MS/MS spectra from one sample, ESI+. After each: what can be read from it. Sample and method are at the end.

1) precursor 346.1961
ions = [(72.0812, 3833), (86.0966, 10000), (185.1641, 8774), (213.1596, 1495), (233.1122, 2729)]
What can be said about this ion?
Likely formula C15H27N3O6 ([M+H]+, ion C15H28N3O6+). Likely class: Polypeptides. Elutes at 3.5 min.
Peaks: 72.0812 C4H10N+; 86.0966 C5H12N+; 185.1641 C10H21N2O+ (C5H7NO5 lost); 213.1596 C11H21N2O2+ (C4H7NO4 lost); 233.1122 C9H17N2O5+ (C6H11NO lost)
Candidates for C15H27N3O6 [M+H]+, with the chance of each: Leu-Val-Asp, CC(C)CC(N)C(=O)NC(C(=O)NC(CC(=O)O)C(=O)O)C(C)C (30%); Ile-Val-Asp, CCC(C)C(N)C(=O)NC(C(=O)NC(CC(=O)O)C(=O)O)C(C)C (10%); other (60%)

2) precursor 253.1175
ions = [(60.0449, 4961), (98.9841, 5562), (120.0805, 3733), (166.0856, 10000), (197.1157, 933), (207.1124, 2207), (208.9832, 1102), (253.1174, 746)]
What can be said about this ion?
Likely Ser-phe, NC(CO)C(=O)NC(Cc1ccccc1)C(=O)O or a close isomer (C12H16N2O4, [M+H]+). Likely class: Carboxylic acids and derivatives. Elutes at 5.7 min.
Peaks: 60.0449 C2H6NO+ (C10H11NO3 lost); 120.0805 C8H10N+ (C4H7NO4 lost); 166.0856 C9H12NO2+ (C3H5NO2 lost); 207.1124 C11H15N2O2+ (CH2O2 lost); 253.1174 precursor
Candidates for C12H16N2O4 [M+H]+, with the chance of each: Ser-phe, NC(CO)C(=O)NC(Cc1ccccc1)C(=O)O (90%); other (10%)

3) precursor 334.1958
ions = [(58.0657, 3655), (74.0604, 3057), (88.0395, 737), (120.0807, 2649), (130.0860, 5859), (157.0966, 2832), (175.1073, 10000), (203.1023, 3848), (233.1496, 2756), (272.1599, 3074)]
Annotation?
[M+H]+ of C14H27N3O6; a weak lead is Thr-Thr-Leu, CC(C)CC(NC(=O)C(NC(=O)C(N)C(C)O)C(C)O)C(=O)O or something close to it. Elutes at 7.3 min.
Peaks: 58.0657 C3H8N+; 74.0604 C3H8NO+; 88.0395 C3H6NO2+; 120.0807 C8H10N+; 130.0860 C6H12NO2+; 157.0966 C7H13N2O2+ (C7H15NO4 lost); 175.1073 C7H15N2O3+ (C7H13NO3 lost); 203.1023 C8H15N2O4+ (C6H13NO2 lost); 233.1496 C10H21N2O4+ (C4H7NO2 lost); 272.1599 C12H22N3O4+ (C2H6O2 lost)
Candidates for C14H27N3O6 [M+H]+, with the chance of each: Thr-Thr-Leu, CC(C)CC(NC(=O)C(NC(=O)C(N)C(C)O)C(C)O)C(=O)O (15%); Thr-Thr-Ile, CCC(C)C(NC(=O)C(NC(=O)C(N)C(C)O)C(C)O)C(=O)O (11%); other (74%)

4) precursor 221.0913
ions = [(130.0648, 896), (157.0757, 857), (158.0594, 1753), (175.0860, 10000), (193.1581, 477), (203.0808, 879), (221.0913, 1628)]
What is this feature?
[M+H]+ of C11H12N2O3; best candidate, uncertain: Oxindolylalanine, NC(CC1C(=O)Nc2ccccc21)C(=O)O. Elutes at 7.3 min.
Peaks: 130.0648 C9H8N+ (C2H5NO3 lost); 157.0757 C10H9N2+ (CH2O2 + H2O lost); 158.0594 C10H8NO+ (CH5NO2 lost); 175.0860 C10H11N2O+ (CH2O2 lost); 203.0808 C11H11N2O2+ (H2O lost); 221.0913 precursor
Candidates for C11H12N2O3 [M+H]+, with the chance of each: Oxindolylalanine, NC(CC1C(=O)Nc2ccccc21)C(=O)O (63%); O=C(O)C1CC2c3ccccc3NOC2N1 (4%); 2-(3-amino-2-oxo-3,4-dihydro-1H-quinolin-4-yl)acetic acid, NC1C(=O)Nc2ccccc2C1CC(=O)O (4%); O=C(O)C1CC2(O)c3ccccc3NC2N1 (3%); other (26%)

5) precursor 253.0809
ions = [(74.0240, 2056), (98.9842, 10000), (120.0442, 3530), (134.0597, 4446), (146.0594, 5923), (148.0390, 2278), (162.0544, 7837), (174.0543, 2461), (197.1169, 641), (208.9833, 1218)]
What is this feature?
Likely formula C11H12N2O5 ([M+H]+, ion C11H13N2O5+). Elutes at 7.3 min.
Peaks: 74.0240 C2H4NO2+ (C9H9NO3 lost); 120.0442 C7H6NO+ (C4H7NO4 lost); 134.0597 C8H8NO+ (C3H5NO4 lost); 146.0594 C9H8NO+ (C2H5NO4 lost); 148.0390 C8H6NO2+ (C3H7NO3 lost); 162.0544 C9H8NO2+ (C2H5NO3 lost); 174.0543 C10H8NO2+ (CH5NO3 lost)
Candidates for C11H12N2O5 [M+H]+, with the chance of each: 5-Hydroxy-N-formylkynurenine, NC(CC(=O)c1cc(O)ccc1NC=O)C(=O)O (34%); gamma-Glutaminyl-3,4-benzoquinone, NC(=O)CCC(NC1=CC(=O)C(=O)C=C1)C(=O)O (13%); 2-amino-4-[2-(carboxyamino)phenyl]-4-oxobutanoic acid, NC(CC(=O)c1ccccc1NC(=O)O)C(=O)O (5%); other (48%)

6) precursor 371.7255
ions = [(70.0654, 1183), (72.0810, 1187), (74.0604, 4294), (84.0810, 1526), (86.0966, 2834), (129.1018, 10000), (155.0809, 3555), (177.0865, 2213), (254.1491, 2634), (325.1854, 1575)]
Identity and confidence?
Fragments with one fitting formula: 86.0966 C5H12N+, 84.0810 C5H10N+, 74.0604 C3H8NO+, 72.0810 C4H10N+, 70.0654 C4H8N+. Often a marker: 86.0966 (leucine or isoleucine immonium), 84.0810 (lysine or pipecolate immonium); isomers are possible. Elutes at 8.8 min.

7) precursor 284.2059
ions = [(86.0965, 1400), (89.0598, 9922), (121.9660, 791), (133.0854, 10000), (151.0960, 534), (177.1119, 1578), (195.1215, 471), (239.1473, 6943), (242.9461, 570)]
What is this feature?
[M+NH4]+ of C12H26O6; best candidate, uncertain: 3,6,9,12,15-Pentaoxaheptadecan-1-ol, CCOCCOCCOCCOCCOCCO. Likely class: Organooxygen compounds. Elutes at 9.0 min.
Peaks: 89.0598 C4H9O2+ (C8H21NO4 lost); 133.0854 C6H13O3+ (C6H17NO3 lost); 151.0960 C6H15O4+ (C6H15NO2 lost); 195.1215 C8H19O5+ (C4H11NO lost); 239.1473 C10H23O6+ (C2H7N lost)
Candidates for C12H26O6 [M+NH4]+, with the chance of each: 3,6,9,12,15-Pentaoxaheptadecan-1-ol, CCOCCOCCOCCOCCOCCO (54%); other (46%)

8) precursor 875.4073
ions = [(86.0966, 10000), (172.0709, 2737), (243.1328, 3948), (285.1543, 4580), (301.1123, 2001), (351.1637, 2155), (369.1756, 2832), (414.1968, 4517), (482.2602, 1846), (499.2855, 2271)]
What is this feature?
Fragments with one fitting formula: 172.0709 C6H10N3O3+, 86.0966 C5H12N+. Often a marker: 86.0966 (leucine or isoleucine immonium); isomers are possible. Elutes at 9.0 min.

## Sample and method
Species: Olleya algicola
Mass spectrometer: Q Exactive Plus
Preparation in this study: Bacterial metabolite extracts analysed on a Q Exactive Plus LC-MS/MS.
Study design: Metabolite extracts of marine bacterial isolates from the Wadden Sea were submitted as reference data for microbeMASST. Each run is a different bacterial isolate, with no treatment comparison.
Setting: Wadden Sea isolate
Material: bacterial metabolite extract
Study: microbeMASST submission MPI Bremen
Tags: Bacteria, Metabolite extract
Accession: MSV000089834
